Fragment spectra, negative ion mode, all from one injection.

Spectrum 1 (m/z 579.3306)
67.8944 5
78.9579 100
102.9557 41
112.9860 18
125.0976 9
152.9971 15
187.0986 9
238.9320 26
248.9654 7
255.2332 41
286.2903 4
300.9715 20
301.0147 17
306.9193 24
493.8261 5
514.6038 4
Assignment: Tentatively the lipid PA 25:1;O2 (C28H53O10P, [M-H]-). The spectrum may be mixed. Retention time: 620 s. Energy setting: 40.

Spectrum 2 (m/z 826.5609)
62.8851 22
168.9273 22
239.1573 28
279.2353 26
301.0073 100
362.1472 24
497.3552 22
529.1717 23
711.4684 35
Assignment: Ion formula C45H81NO10P-; adduct and structure open. Retention time: 626 s. Energy setting: 40.

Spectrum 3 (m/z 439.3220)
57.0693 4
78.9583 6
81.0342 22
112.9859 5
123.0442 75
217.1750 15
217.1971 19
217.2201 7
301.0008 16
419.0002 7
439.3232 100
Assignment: Candidate ion formulas, none certain: C29H43O3- (35% of fragment height). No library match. Retention time: 625 s. Energy setting: 40.

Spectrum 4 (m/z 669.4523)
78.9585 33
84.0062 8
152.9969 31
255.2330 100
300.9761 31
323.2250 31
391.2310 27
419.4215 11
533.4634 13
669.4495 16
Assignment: Ion formula C37H66O8P-; adduct and structure open. Retention time: 619 s. Energy setting: 40.

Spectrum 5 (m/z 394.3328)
130.0864 100 C6H12NO2-
258.2447 3
300.9702 14
301.0139 10
394.3326 93 precursor
Assignment: Tentatively the lipid FA 18:1 amide of leucine (C24H45NO3, [M-H]-). Retention time: 623 s. Energy setting: 40.

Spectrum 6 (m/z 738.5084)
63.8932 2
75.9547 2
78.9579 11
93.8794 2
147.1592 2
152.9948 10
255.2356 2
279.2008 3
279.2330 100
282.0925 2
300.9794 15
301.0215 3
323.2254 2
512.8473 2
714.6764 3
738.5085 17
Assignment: Ion formula probably C41H73NO8P-. This scan alone may not settle the call. Retention time: 624 s. Energy setting: 40.

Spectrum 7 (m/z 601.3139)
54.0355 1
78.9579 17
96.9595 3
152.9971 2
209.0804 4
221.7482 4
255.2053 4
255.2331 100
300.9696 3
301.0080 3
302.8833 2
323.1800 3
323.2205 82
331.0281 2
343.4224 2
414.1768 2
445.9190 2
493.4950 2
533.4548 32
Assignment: Ion formula probably C28H51NaO10P-. This ion alone may not settle the call. The spectrum may be mixed. Retention time: 623 s. Energy setting: 40.

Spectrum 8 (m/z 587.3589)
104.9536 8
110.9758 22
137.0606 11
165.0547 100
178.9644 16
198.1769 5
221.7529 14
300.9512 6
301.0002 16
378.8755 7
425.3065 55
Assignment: Ion C34H51O8-, likely [M-H]- of C34H52O8; structure open. Retention time: 625 s. Energy setting: 40.

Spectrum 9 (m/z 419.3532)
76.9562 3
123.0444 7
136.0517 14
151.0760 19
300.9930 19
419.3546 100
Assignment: Formula: undetermined. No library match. Retention time: 619 s. Energy setting: 40.

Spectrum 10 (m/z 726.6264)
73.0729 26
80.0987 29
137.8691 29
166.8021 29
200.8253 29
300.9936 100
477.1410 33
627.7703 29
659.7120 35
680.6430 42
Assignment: Ion formula probably C43H84NO7-. This ion alone may not settle the call. Much of the strong signal is not assigned to this ion. Retention time: 622 s. Energy setting: 40.

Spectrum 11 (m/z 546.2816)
59.9686 8
78.9579 66 O3P-
127.8791 8
152.9954 100 C3H6O5P-
231.0807 9 C17H11O-
283.2669 11
297.0351 8
300.9846 94
348.8552 9
459.2598 10 C26H37NO6-•
532.6789 9
546.2808 93 precursor
Assignment: Tentatively the lipid LPS 20:3 (C26H46NO9P, [M-H]-). This scan alone may not settle the call. Retention time: 625 s. Energy setting: 40.

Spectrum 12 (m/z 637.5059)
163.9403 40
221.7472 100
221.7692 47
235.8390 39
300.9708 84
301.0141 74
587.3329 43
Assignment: Reads as inorganic or metal-containing ion. Retention time: 624 s. Energy setting: 40.

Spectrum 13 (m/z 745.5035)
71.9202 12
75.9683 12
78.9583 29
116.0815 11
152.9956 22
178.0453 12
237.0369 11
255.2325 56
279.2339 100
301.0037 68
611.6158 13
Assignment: Ion formula C40H74O10P-; adduct and structure open. Retention time: 626 s. Energy setting: 40.

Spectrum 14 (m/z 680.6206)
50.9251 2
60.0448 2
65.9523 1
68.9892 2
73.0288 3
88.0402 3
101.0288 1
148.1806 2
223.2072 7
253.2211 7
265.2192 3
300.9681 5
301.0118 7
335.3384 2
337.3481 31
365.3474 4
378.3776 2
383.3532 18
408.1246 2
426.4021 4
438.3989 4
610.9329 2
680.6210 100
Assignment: Formula: undetermined. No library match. Retention time: 624 s. Energy setting: 40.

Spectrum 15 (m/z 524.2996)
78.9579 47 O3P-
96.9690 5 H2O4P-
152.9949 100 C3H6O5P-
159.2027 5
195.7927 5
295.2635 4 C19H35O2-
300.9727 34
301.0160 16
437.2671 60
524.3041 20
Assignment: Likely the lipid LPS 18:0 (C24H48NO9P, [M-H]-). Retention time: 622 s. Energy setting: 40.

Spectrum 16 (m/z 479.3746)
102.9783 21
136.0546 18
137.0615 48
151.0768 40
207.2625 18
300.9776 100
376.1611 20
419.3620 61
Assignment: Ion formula probably C29H51O5-. This ion alone may not settle the call. Much of the strong signal is not assigned to this ion. Retention time: 625 s. Energy setting: 40.

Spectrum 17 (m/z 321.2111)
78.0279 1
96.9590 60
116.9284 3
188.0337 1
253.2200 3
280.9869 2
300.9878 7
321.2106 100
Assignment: Candidate ion formulas, none certain: C16H33O4S- (46% of fragment height). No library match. Retention time: 626 s. Energy setting: 40.

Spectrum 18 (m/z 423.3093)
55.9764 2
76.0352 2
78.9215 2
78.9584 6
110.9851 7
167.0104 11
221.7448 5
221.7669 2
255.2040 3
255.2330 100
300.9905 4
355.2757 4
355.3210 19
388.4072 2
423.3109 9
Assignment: Ion formula probably C23H44NaO5-. This ion alone may not settle the call. The spectrum may be mixed. Retention time: 619 s. Energy setting: 40.

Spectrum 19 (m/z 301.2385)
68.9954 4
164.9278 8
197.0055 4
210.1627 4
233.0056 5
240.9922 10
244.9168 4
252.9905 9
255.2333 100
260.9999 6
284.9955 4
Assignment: Ion formula C17H33O4-; adduct and structure open. Retention time: 622 s. Energy setting: 40.

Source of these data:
Species: Triticum aestivum
Instrument: Thermo Q Exactive HF-X Orbitrap
This injection: strain: Zhoumai 22; extract: 80% methanol; material: grain; method: negative polarity, C18; cultivar: ZM22; chromatography: Reversed phase; Thermo Hypersil GOLD C18 (100 x 2.1mm, 1.9um)
Dataset: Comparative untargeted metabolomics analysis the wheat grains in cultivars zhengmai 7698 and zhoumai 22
